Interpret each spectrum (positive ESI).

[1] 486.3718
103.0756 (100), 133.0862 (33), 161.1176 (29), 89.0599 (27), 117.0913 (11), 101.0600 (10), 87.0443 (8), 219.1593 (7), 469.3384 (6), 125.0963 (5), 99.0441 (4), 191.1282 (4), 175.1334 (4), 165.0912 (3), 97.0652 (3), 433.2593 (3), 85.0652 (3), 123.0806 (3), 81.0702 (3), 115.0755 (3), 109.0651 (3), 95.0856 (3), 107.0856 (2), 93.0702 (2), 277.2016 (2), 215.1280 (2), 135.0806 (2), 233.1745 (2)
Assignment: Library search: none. No confident formula. Small ions: 161.1176 C8H17O3+, 133.0862 C6H13O3+, 117.0913 C6H13O2+, 103.0756 C5H11O2+, 101.0600 C5H9O2+, 89.0599 C4H9O2+, 87.0443 C4H7O2+. Often a marker: 133.0862 (polyethylene glycol unit), 89.0599 (polyethylene glycol unit); isomers are possible. Retention 4.1 min.

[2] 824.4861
89.0600 (100, C4H9O2+), 133.0862 (47, C6H13O3+), 87.0443 (36, C4H7O2+), 99.0443 (24, C5H7O2+), 111.0443 (13, C6H7O2+), 155.0706 (12, C8H11O3+), 177.1125 (10, C8H17O4+), 83.0494 (8, C5H7O+), 125.0599 (6, C7H9O2+), 131.0705 (6, C6H11O3+), 129.0548 (4, C6H9O3+), 137.0597 (3), 173.0812 (3), 95.0494 (3), 113.0598 (3), 807.4577 (3), 81.0338 (2), 199.0968 (2)
Assignment: Ion formula probably C36H74NO19+. (p = 0.59). Retention 3.1 min.
Ranked candidates for C36H70O19 [M+NH4]+: OCCOCCOCCOCCOCCOCCOCCOCCOC1COC2C(OCCOCCOCCOCCOCCOCCOCCO)COC12 (in silico): 9% | OCCOCCOCCOCCOCCOCCOCCOCCOCCOC1COC2C(OCCOCCOCCOCCOCCOCCO)COC12 (in silico): 3% | not listed: 88%

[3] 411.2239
89.0599 (100, C4H9O2+), 87.0443 (85, C4H7O2+), 111.0442 (50, C6H7O2+), 99.0442 (46, C5H7O2+), 133.0861 (40, C6H13O3+), 83.0494 (31, C5H7O+), 155.0704 (21, C8H11O3+), 131.0704 (18, C6H11O3+), 125.0599 (15, C7H9O2+), 151.0968 (8, C6H15O4+), 95.0493 (7, C6H7O+), 175.0967 (7, C8H15O4+), 173.0811 (7, C8H13O4+), 129.0546 (7, C6H9O3+), 137.0602 (6, C8H9O2+), 81.0337 (5, C5H5O+), 243.1233 (5), 199.0962 (5, C10H15O4+), 330.1073 (5), 107.0705 (4, C4H11O3+), 261.1347 (4, C12H21O6+ (loss of C6H14O4)), 85.0286 (4, C4H5O2+), 195.1227 (4), 177.1125 (4), 113.0597 (4), 367.1965 (4), 305.1598 (3), 287.1485 (3)
Assignment: C18H35O10+; most likely C18H34O10 as [M+H]+. No structure assigned. (p = 0.87). Retention 2.4 min.
Ranked candidates for C18H34O10 [M+H]+: OCCOCCOCCOC1COC2C(OCCOCCOCCO)COC12 (in silico): 10% | not listed: 90%

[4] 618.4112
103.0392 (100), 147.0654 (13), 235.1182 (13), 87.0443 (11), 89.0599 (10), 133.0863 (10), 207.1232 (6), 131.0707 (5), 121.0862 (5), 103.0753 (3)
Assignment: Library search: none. Candidate ion formulas, none certain: C34H56N3O7+ (score 0.13, explains 100%). Small ions: 147.0654 C6H11O4+, 133.0863 C6H13O3+, 131.0707 C6H11O3+, 103.0392 C4H7O3+, 89.0599 C4H9O2+, 87.0443 C4H7O2+. Retention 4.1 min.

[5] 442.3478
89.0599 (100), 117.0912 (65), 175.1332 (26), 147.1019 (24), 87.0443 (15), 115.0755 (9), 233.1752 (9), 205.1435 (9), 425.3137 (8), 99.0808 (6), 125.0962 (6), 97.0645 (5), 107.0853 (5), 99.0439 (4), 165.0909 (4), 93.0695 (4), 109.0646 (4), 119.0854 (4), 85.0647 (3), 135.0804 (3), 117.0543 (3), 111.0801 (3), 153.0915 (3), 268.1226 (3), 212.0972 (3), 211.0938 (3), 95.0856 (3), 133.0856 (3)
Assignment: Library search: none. No confident formula. Small ions: 147.1019 C7H15O3+, 125.0962 C8H13O+, 117.0912 C6H13O2+, 115.0755 C6H11O2+, 99.0808 C6H11O+, 89.0599 C4H9O2+, 87.0443 C4H7O2+. Often a marker: 89.0599 (polyethylene glycol unit); isomers are possible. Retention 4.1 min.

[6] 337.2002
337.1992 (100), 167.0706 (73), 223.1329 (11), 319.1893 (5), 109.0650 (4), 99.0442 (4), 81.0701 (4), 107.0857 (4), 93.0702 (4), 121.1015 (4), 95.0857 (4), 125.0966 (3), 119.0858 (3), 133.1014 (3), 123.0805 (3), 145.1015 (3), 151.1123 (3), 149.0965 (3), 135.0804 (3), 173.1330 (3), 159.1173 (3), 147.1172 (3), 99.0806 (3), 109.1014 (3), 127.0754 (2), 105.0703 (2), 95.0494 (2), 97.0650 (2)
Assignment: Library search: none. Candidate ion formulas, none certain: C19H29O5+ (score 0.76, explains 95%); C17H30NaO5+ (score 0.09, explains 100%). Assuming C19H29O5+: fragment formulas: 223.1329 C13H19O3+, 167.0706 C9H11O3+, 145.1015 C11H13+, 133.1014 C10H13+, 125.0966 C8H13O+, 123.0805 C8H11O+, 121.1015 C9H13+, 119.0858 C9H11+, 109.0650 C7H9O+, 107.0857 C8H11+, 99.0442 C5H7O2+, 95.0857 C7H11+, 93.0702 C7H9+, 81.0701 C6H9+. Retention 4.2 min.

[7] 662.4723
89.0599 (100, C4H9O2+), 133.0862 (89, C6H13O3+), 87.0443 (13, C4H7O2+), 177.1126 (8, C8H17O4+), 221.1392 (6, C10H21O5+), 131.0704 (5, C6H11O3+), 117.0912 (4, C6H13O2+), 279.1819 (4), 239.1496 (4), 175.0968 (3), 101.0600 (2), 297.1915 (2)
Assignment: C31H68NO13+; most likely C31H64O13 as [M+NH4]+. No structure assigned. (p = 0.74). Retention 4.3 min.
Ranked candidates for C31H64O13 [M+NH4]+: CCCCCCCOCCOCCOCCOCCOCCOCCOCCOCCOCCOCCOCCOCCO: 19% | CC(CO)OCC(C)OCC(C)OCC(C)OCC(C)OCC(C)OCC(C)OCCOCCOCCOCCOCCO (in silico): 7% | not listed: 74%

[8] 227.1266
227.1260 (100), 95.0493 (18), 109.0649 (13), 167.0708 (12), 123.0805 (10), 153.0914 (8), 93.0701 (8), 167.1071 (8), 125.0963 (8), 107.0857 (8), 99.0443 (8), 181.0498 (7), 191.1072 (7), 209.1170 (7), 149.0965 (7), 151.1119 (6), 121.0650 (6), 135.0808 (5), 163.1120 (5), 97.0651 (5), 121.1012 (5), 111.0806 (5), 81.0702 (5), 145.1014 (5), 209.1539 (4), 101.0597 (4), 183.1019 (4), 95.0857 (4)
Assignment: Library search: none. No confident formula. Neutral losses: H2O to 209.1170. Small ions: 163.1120 C11H15O+, 151.1119 C10H15O+, 149.0965 C10H13O+, 135.0808 C9H11O+, 125.0963 C8H13O+, 123.0805 C8H11O+, 121.1012 C9H13+, 121.0650 C8H9O+, 111.0806 C7H11O+, 109.0649 C7H9O+, 107.0857 C8H11+, 101.0597 C5H9O2+, 99.0443 C5H7O2+, 97.0651 C6H9O+, 95.0857 C7H11+, 95.0493 C6H7O+, 93.0701 C7H9+, 81.0702 C6H9+. Retention 2.7 min.

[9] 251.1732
251.1734 (100, C12H24N2NaO2+ (precursor)), 109.0650 (2, C7H9O+ (loss of C5H15N2NaO)), 233.1167 (2), 145.1015 (2, C11H13+ (loss of CH11N2NaO2)), 123.0805 (2, C8H11O+ (loss of C4H13N2NaO)), 93.0701 (2, C7H9+ (loss of C5H15N2NaO2)), 173.0966 (2), 149.0964 (2, C10H13O+ (loss of C2H11N2NaO)), 99.0442 (2, C5H7O2+ (loss of C7H17N2Na)), 191.1067 (2), 121.0647 (2, C8H9O+ (loss of C4H15N2NaO)), 105.0702 (1, C8H9+ (loss of C4H15N2NaO2)), 95.0855 (1, C7H11+ (loss of C5H13N2NaO2)), 107.0857 (1, C8H11+ (loss of C4H13N2NaO2)), 85.0650 (1, C5H9O+ (loss of C7H15N2NaO)), 119.0855 (1, C9H11+ (loss of C3H13N2NaO2)), 95.0494 (1, C6H7O+ (loss of C6H17N2NaO)), 205.1233 (1), 151.0759 (1), 233.1525 (1), 175.0759 (1), 133.1014 (1, C10H13+ (loss of C2H11N2NaO2)), 147.0810 (1), 175.1121 (1), 121.1008 (1, C9H13+ (loss of C3H11N2NaO2)), 135.0807 (1, C9H11O+ (loss of C3H13N2NaO)), 187.1121 (1), 81.0702 (1, C6H9+ (loss of C6H15N2NaO2))
Assignment: Tentatively N-[6-(propanoylamino)hexyl]propanamide, CCC(=O)NCCCCCCNC(=O)CC (C12H24N2O2, [M+Na]+). Class: Carboxylic acids and derivatives. This ion alone may not settle the call. (p = 0.69). Retention 2.6 min.

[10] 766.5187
89.0600 (100, C4H9O2+), 133.0862 (47, C6H13O3+), 87.0443 (33, C4H7O2+), 177.1123 (9, C8H17O4+), 131.0706 (7, C6H11O3+), 175.0970 (3), 117.0911 (3)
Assignment: C35H76NO16+; most likely C35H72O16 as [M+NH4]+. No structure assigned. Class: Organooxygen compounds. (p = 0.84). Retention 3.9 min.

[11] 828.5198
89.0599 (100, C4H9O2+), 133.0861 (51, C6H13O3+), 87.0442 (22, C4H7O2+), 177.1124 (10, C8H17O4+), 131.0701 (5, C6H11O3+), 151.0391 (3), 107.0703 (3), 117.0917 (3), 811.4872 (2), 175.0965 (2)
Assignment: Tentatively OCCOCCOCCOCCOCCOCCOCCOCCOCCOCCOCCOCCOCCOCCOCCOCCOCCOCCO (C36H74O19, [M+NH4]+). (p = 0.70). Retention 3.2 min.
Ranked candidates for C36H74O19 [M+NH4]+: OCCOCCOCCOCCOCCOCCOCCOCCOCCOCCOCCOCCOCCOCCOCCOCCOCCOCCO: 70% | not listed: 30%

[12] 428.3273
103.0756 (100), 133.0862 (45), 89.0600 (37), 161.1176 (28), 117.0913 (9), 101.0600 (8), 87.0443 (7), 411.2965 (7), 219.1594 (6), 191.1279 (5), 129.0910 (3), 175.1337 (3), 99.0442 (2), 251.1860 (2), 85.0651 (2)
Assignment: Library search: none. No confident formula. Small ions: 161.1176 C8H17O3+, 133.0862 C6H13O3+, 117.0913 C6H13O2+, 103.0756 C5H11O2+, 101.0600 C5H9O2+, 89.0600 C4H9O2+, 87.0443 C4H7O2+. Often a marker: 133.0862 (polyethylene glycol unit), 89.0600 (polyethylene glycol unit); isomers are possible. Retention 3.8 min.

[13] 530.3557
205.1074 (100, C9H17O5+), 89.0600 (43, C4H9O2+), 117.0549 (26, C5H9O3+), 87.0443 (15, C4H7O2+), 117.0912 (10, C6H13O2+), 125.0962 (7, C8H13O+), 133.0861 (7, C6H13O3+), 147.1018 (5, C7H15O3+), 99.0440 (5, C5H7O2+), 161.0808 (4, C7H13O4+), 109.0650 (4, C7H9O+), 153.0911 (4, C9H13O2+), 223.1181 (4), 107.0858 (4), 235.1534 (4), 127.0754 (4), 149.0966 (4), 93.0701 (4), 85.0651 (4), 143.1068 (3), 167.1066 (3), 95.0492 (3), 121.1012 (3), 83.0494 (3), 177.1123 (3), 81.0702 (3), 129.0911 (3), 133.1015 (3)
Assignment: C24H52NO11+; most likely C24H48O11 as [M+NH4]+. No structure assigned. (p = 0.85). Retention 4.1 min.

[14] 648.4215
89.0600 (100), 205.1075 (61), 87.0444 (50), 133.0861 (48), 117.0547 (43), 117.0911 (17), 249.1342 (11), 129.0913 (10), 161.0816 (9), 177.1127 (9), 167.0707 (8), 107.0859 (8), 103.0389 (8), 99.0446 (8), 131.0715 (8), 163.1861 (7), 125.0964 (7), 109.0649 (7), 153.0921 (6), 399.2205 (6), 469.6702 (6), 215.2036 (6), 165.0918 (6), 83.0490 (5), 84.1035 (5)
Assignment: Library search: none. Candidate ion formulas, none certain: C35H58N3O8+ (score 0.16, explains 87%). Small ions: 165.0918 C10H13O2+, 133.0861 C6H13O3+, 129.0913 C7H13O2+, 125.0964 C8H13O+, 117.0911 C6H13O2+, 117.0547 C5H9O3+, 109.0649 C7H9O+, 107.0859 C8H11+, 103.0389 C4H7O3+, 99.0446 C5H7O2+, 89.0600 C4H9O2+, 87.0444 C4H7O2+. Often a marker: 133.0861 (polyethylene glycol unit), 89.0600 (polyethylene glycol unit); isomers are possible. Retention 3.9 min.

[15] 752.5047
89.0600 (100, C4H9O2+), 133.0862 (50, C6H13O3+), 87.0444 (38, C4H7O2+), 177.1125 (12, C8H17O4+), 131.0707 (7, C6H11O3+), 117.0913 (5, C6H13O2+), 175.0970 (5, C8H15O4+), 129.0909 (2)
Assignment: C34H74NO16+; most likely C34H70O16 as [M+NH4]+. No structure assigned. Class: Organooxygen compounds. (p = 0.82). Retention 3.7 min.

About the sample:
Species named by the depositors: Homo sapiens
MS platform: Q Exactive
Study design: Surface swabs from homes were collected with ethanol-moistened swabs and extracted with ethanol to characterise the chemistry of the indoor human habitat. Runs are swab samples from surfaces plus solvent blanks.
Setting: house
Extract: ethanol
Material: surface swab
Study: Homechem LCMS data
